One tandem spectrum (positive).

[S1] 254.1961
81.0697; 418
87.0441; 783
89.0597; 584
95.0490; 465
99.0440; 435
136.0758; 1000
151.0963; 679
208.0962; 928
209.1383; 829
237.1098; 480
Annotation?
Likely formula C11H24O5 ([M+NH4]+, ion C11H28NO5+). This scan alone may not settle the call. Elutes at 1.3 min.
Assigned peaks: 209.1383: C9H21O5+ loss of C2H7N; 151.0963: C6H15O4+ loss of C5H13NO; 99.0440: C5H7O2+ loss of C6H21NO3; 95.0490: C6H7O+ loss of C5H21NO4; 89.0597: C4H9O2+ loss of C7H19NO3; 87.0441: C4H7O2+ loss of C7H21NO3; 81.0697: C6H9+ loss of C5H19NO5

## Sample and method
Mass spectrometer: Q Exactive
This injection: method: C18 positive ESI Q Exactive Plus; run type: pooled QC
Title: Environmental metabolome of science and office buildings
